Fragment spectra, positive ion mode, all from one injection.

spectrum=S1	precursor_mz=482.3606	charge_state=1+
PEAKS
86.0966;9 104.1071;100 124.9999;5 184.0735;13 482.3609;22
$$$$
Assigned ions: 184.0735 C5H15NO4P+, 124.9999 C2H6O4P+, 104.1071 C5H14NO+, 86.0966 C5H12N+. Likely the lipid LPC O-16:0 (C24H52NO6P, [M+H]+). Estimated probability 0.84. Eluted at 309 s.

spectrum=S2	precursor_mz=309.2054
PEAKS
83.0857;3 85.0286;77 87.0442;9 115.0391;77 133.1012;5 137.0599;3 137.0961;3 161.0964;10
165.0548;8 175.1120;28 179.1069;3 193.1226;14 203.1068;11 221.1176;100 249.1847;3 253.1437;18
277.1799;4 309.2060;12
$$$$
Fragment formulas: 221.1176 C13H17O3+, 85.0286 C4H5O2+. C18H29O4+; most likely C18H28O4 as [M+H]+. No structure assigned. Estimated probability 0.84. Eluted at 308 s.

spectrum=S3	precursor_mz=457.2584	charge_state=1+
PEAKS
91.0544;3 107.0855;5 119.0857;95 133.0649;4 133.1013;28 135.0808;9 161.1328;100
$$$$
Ion formula probably C27H37O6+. This ion alone may not settle the call. Estimated probability 0.81. Eluted at 307 s.

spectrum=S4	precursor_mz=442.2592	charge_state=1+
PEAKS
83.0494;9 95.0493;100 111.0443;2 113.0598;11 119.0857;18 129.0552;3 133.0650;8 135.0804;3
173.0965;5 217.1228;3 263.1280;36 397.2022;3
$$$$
Ion formula probably C26H36NO5+. A better scan would help confirm this. Estimated probability 0.75. Eluted at 329 s.

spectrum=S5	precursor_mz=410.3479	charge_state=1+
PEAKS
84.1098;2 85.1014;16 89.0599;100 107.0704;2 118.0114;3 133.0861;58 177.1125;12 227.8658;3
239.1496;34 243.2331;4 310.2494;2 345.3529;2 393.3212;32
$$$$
Fragments: 393.3212 C21H45O6+, 239.1496 C10H23O6+, 85.1014 C6H13+. Tentatively 2-[2-[2-[2-(2-undecoxyethoxy)ethoxy]ethoxy]ethoxy]ethanol, CCCCCCCCCCCOCCOCCOCCOCCOCCO or a related isomer (C21H44O6, [M+NH4]+). Class: Organooxygen compounds. Estimated probability 0.66. Eluted at 329 s.
Chance of each structure for C21H44O6 [M+NH4]+: 2-[2-[2-[2-(2-undecoxyethoxy)ethoxy]ethoxy]ethoxy]ethanol, CCCCCCCCCCCOCCOCCOCCOCCOCCO, p=0.66 | CC(C)CCCCCCCCOCCOCCOCCOCCOCCO, p=0.05 | not listed, p=0.29

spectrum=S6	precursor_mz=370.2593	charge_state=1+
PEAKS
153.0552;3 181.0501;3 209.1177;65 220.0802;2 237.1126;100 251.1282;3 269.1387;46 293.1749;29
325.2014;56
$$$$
Main product ions: 325.2014 C18H29O5+, 293.1749 C17H25O4+, 269.1387 C14H21O5+, 209.1177 C12H17O3+. Ion formula probably C20H36NO5+. Estimated probability 0.60. Eluted at 293 s.

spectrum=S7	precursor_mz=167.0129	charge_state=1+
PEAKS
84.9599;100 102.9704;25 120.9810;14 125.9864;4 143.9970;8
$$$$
Reads as inorganic or metal-containing ion. Estimated probability 0.80. Eluted at 290 s.

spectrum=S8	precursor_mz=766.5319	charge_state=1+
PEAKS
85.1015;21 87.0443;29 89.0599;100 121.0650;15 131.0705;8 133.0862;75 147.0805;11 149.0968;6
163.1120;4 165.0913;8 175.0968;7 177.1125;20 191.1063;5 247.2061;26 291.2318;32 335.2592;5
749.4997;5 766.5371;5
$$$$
Peaks explained: 291.2318 C19H31O2+, 133.0862 C6H13O3+, 89.0599 C4H9O2+. Tentatively CCCCCCCCCc1ccc(OCCOCCOCCOCCOCCOCCOCCOCCOCCOCCOCCOCCO)cc1 or a related isomer (C39H72O13, [M+NH4]+). Estimated probability 0.52. Eluted at 331 s.
Chance of each structure for C39H72O13 [M+NH4]+: CCCCCCCCCc1ccc(OCCOCCOCCOCCOCCOCCOCCOCCOCCOCCOCCOCCO)cc1, p=0.33 | CCCCCCC(C)(C)c1ccc(OCCOCCOCCOCCOCCOCCOCCOCCOCCOCCOCCOCCO)cc1, p=0.04 | not listed, p=0.63

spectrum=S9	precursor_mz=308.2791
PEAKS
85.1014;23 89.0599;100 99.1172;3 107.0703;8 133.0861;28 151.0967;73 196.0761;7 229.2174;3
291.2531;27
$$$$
Assigned ions: 291.2531 C16H35O4+, 151.0967 C6H15O4+, 107.0703 C4H11O3+, 85.1014 C6H13+. Tentatively 2-[2-(2-decoxyethoxy)ethoxy]ethanol, CCCCCCCCCCOCCOCCOCCO or a related isomer (C16H34O4, [M+NH4]+). Class: Organooxygen compounds. Estimated probability 0.56. Eluted at 307 s.
Chance of each structure for C16H34O4 [M+NH4]+: 2-[2-(2-decoxyethoxy)ethoxy]ethanol, CCCCCCCCCCOCCOCCOCCO, p=0.56 | 2-[2-[2-(8-methylnonoxy)ethoxy]ethoxy]ethanol, CC(C)CCCCCCCOCCOCCOCCO, p=0.11 | not listed, p=0.33

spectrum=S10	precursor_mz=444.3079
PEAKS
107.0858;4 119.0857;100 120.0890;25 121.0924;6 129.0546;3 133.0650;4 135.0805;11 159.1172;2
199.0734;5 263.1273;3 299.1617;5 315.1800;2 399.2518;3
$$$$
C20H47NO7P+; most likely C20H43O7P as [M+NH4]+. No structure assigned. A better scan would help confirm this. Estimated probability 0.77. Eluted at 321 s.

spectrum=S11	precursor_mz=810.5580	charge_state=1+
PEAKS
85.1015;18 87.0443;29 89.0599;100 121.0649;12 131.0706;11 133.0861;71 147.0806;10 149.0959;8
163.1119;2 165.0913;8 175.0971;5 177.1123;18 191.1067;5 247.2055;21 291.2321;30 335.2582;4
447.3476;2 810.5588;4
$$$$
Assigned ions: 133.0861 C6H13O3+, 89.0599 C4H9O2+. Tentatively CCCCCCCCCc1ccc(OCCOCCOCCOCCOCCOCCOCCOCCOCCOCCOCCOCCOCCO)cc1 or a related isomer (C41H76O14, [M+NH4]+). Class: Phenol ethers. Estimated probability 0.52. Eluted at 331 s.
Chance of each structure for C41H76O14 [M+NH4]+: CCCCCCCCCc1ccc(OCCOCCOCCOCCOCCOCCOCCOCCOCCOCCOCCOCCOCCO)cc1, p=0.23 | CCCCCCC(C)(C)c1ccc(OCCOCCOCCOCCOCCOCCOCCOCCOCCOCCOCCOCCOCCO)cc1, p=0.05 | CCC(C)CCC(CC)c1ccc(OCCOCCOCCOCCOCCOCCOCCOCCOCCOCCOCCOCCOCCO)cc1, p=0.05 | CCCCCC(C)(CC)c1ccc(OCCOCCOCCOCCOCCOCCOCCOCCOCCOCCOCCOCCOCCO)cc1, p=0.03 | not listed, p=0.64

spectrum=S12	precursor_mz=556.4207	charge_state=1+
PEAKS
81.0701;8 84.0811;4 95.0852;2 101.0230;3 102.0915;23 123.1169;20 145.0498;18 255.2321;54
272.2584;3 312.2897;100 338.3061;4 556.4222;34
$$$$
Peaks explained: 312.2897 C19H38NO2+, 255.2321 C16H31O2+, 102.0915 C5H12NO+. C31H58NO7+; most likely C31H57NO7 as [M+H]+. No structure assigned. Estimated probability 0.80. Eluted at 319 s.
Chance of each structure for C31H57NO7 [M+H]+: CCCCCCCCCCCCCC(=O)OCCN1C(C)(C)CC(OC(=O)CCC(=O)OCCO)CC1(C)C (in silico), p=0.18 | not listed, p=0.82

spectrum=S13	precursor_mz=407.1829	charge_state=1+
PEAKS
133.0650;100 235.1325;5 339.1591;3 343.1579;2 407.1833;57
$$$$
Ion formula probably C23H28NaO5+. Class: Benzene and substituted derivatives. Estimated probability 0.76. Eluted at 314 s.

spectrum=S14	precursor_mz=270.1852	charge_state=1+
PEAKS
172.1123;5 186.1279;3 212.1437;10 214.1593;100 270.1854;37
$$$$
Main product ions: 214.1593 C15H20N+, 212.1437 C15H18N+, 172.1123 C12H14N+. C18H24NO+; most likely C18H23NO as [M+H]+. No structure assigned. Estimated probability 0.88. Eluted at 335 s.

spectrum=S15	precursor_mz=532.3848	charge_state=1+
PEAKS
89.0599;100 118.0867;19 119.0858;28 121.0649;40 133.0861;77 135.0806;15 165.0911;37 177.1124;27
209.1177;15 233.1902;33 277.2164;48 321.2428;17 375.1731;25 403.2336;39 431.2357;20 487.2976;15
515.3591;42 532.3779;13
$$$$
[M+NH4]+ of C28H50O8, probably CC(C)(C)CC(C)(C)c1ccc(OCCOCCOCCOCCOCCOCCOCCO)cc1. Estimated probability 0.76. Eluted at 315 s.
Chance of each structure for C28H50O8 [M+NH4]+: CC(C)(C)CC(C)(C)c1ccc(OCCOCCOCCOCCOCCOCCOCCO)cc1, p=0.76 | not listed, p=0.24

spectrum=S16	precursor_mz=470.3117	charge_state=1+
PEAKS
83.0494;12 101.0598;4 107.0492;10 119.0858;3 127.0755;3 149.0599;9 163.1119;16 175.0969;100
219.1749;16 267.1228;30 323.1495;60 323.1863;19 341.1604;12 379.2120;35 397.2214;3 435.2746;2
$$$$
Peaks explained: 323.1863 C18H27O5+, 267.1228 C14H19O5+, 219.1749 C15H23O+, 175.0969 C8H15O4+. C25H44NO7+; most likely C25H40O7 as [M+NH4]+. No structure assigned. Estimated probability 0.84. Eluted at 299 s.
Chance of each structure for C25H40O7 [M+NH4]+: CCC(=O)OCC(CO)(CO)COC(=O)CCc1cc(C(C)(C)C)c(O)c(C(C)(C)C)c1 (in silico), p=0.20 | not listed, p=0.80

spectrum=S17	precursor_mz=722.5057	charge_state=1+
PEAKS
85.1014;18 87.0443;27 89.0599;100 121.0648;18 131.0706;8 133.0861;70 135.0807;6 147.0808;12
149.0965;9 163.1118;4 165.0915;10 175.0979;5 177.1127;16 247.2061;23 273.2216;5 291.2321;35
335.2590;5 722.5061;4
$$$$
Fragment formulas: 291.2321 C19H31O2+, 247.2061 C17H27O+, 133.0861 C6H13O3+, 121.0648 C8H9O+, 89.0599 C4H9O2+, 87.0443 C4H7O2+. Tentatively CCCCCCCCCc1ccc(OCCOCCOCCOCCOCCOCCOCCOCCOCCOCCOCCO)cc1 or a related isomer (C37H68O12, [M+NH4]+). Class: Phenol ethers. Estimated probability 0.52. Eluted at 333 s.
Chance of each structure for C37H68O12 [M+NH4]+: CCCCCCCCCc1ccc(OCCOCCOCCOCCOCCOCCOCCOCCOCCOCCOCCO)cc1, p=0.37 | CCCCCCC(C)(C)c1ccc(OCCOCCOCCOCCOCCOCCOCCOCCOCCOCCOCCO)cc1, p=0.11 | CCC(C)CCC(CC)c1ccc(OCCOCCOCCOCCOCCOCCOCCOCCOCCOCCOCCO)cc1, p=0.06 | not listed, p=0.46

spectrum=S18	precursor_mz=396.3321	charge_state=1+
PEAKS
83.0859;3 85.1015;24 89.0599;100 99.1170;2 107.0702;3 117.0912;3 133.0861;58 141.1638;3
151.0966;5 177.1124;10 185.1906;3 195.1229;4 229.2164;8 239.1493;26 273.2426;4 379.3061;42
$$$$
Main product ions: 379.3061 C20H43O6+, 239.1493 C10H23O6+, 177.1124 C8H17O4+, 133.0861 C6H13O3+, 89.0599 C4H9O2+, 85.1015 C6H13+. Tentatively 2-[2-[2-[2-(2-decoxyethoxy)ethoxy]ethoxy]ethoxy]ethanol, CCCCCCCCCCOCCOCCOCCOCCOCCO or a related isomer (C20H42O6, [M+NH4]+). Class: Organooxygen compounds. Estimated probability 0.51. Eluted at 307 s.
Chance of each structure for C20H42O6 [M+NH4]+: 2-[2-[2-[2-(2-decoxyethoxy)ethoxy]ethoxy]ethoxy]ethanol, CCCCCCCCCCOCCOCCOCCOCCOCCO, p=0.51 | CCCCC(C)CCCCOCCOCCOCCOCCOCCO, p=0.06 | CCCCCCC(C)CCOCCOCCOCCOCCOCCO, p=0.05 | CC(C)CCCCCCCOCCOCCOCCOCCOCCO, p=0.04 | CCCCCC(C)CCCOCCOCCOCCOCCOCCO, p=0.04 | not listed, p=0.30

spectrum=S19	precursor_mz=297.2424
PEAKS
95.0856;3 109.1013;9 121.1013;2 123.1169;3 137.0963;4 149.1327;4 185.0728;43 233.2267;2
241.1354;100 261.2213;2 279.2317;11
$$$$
C18H33O3+; most likely C18H32O3 as [M+H]+. No structure assigned. Some main peaks are unassigned, so the spectrum may be mixed. Eluted at 303 s.

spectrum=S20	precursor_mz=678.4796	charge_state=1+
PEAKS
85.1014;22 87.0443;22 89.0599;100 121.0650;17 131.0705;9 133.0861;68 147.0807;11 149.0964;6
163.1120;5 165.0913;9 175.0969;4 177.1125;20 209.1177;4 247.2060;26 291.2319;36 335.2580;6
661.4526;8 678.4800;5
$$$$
Fragment formulas: 291.2319 C19H31O2+, 247.2060 C17H27O+, 133.0861 C6H13O3+, 89.0599 C4H9O2+. Tentatively CCCCCCCCCc1ccc(OCCOCCOCCOCCOCCOCCOCCOCCOCCOCCO)cc1 or a related isomer (C35H64O11, [M+NH4]+). Class: Phenol ethers. Estimated probability 0.52. Eluted at 333 s.
Chance of each structure for C35H64O11 [M+NH4]+: CCCCCCCCCc1ccc(OCCOCCOCCOCCOCCOCCOCCOCCOCCOCCO)cc1, p=0.18 | CCCCCCC(C)(C)c1ccc(OCCOCCOCCOCCOCCOCCOCCOCCOCCOCCO)cc1, p=0.14 | CC(C)CC(C)CC(C)c1ccc(OCCOCCOCCOCCOCCOCCOCCOCCOCCOCCO)cc1, p=0.06 | not listed, p=0.62

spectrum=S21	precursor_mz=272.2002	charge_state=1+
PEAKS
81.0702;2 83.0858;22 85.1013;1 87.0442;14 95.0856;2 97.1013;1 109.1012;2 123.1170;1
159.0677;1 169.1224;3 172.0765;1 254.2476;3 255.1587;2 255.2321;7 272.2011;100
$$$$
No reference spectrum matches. No formula scored well. Small ions: 123.1170 C9H15+, 109.1012 C8H13+, 95.0856 C7H11+, 85.1013 C6H13+, 83.0858 C6H11+, 81.0702 C6H9+. Eluted at 313 s.

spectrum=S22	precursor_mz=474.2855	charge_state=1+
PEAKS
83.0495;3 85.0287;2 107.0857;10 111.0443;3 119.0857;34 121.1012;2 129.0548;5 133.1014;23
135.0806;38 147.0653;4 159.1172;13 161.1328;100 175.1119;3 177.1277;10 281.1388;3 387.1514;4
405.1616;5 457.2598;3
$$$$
Peaks explained: 161.1328 C12H17+, 135.0806 C9H11O+, 133.1014 C10H13+, 119.0857 C9H11+. C27H40NO6+; most likely C27H36O6 as [M+NH4]+. No structure assigned. Estimated probability 0.82. Eluted at 305 s.

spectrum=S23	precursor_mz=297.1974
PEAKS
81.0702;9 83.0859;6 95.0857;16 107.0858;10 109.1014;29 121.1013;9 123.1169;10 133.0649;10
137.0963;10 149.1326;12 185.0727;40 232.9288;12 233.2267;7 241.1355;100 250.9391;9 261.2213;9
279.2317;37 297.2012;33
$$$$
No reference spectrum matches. No formula scored well. Neutral losses: C4H8 to 241.1355. Small ions: 149.1326 C11H17+, 137.0963 C9H13O+, 123.1169 C9H15+, 121.1013 C9H13+, 109.1014 C8H13+, 107.0858 C8H11+, 95.0857 C7H11+, 81.0702 C6H9+. Eluted at 304 s.

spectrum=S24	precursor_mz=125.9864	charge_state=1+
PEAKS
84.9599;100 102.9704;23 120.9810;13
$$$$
Reads as calcium adduct ion (CaC3H4NO2+). Estimated probability 0.65. Eluted at 302 s.

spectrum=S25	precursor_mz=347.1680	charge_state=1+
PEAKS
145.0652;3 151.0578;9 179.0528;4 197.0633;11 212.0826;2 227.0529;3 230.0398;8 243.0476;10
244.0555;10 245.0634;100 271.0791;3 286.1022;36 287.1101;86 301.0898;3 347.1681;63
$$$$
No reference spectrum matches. Ranked ion formulas (unconfirmed): C20H27O3S+, score 0.37. Eluted at 333 s.

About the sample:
Species: Homo sapiens
Acquired on: Q Exactive
Preparation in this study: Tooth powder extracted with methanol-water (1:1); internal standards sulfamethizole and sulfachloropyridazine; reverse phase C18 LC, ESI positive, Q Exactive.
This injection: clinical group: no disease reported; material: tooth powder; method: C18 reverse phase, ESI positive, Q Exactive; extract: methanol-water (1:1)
Data set: phase2 1000 teeth
Repository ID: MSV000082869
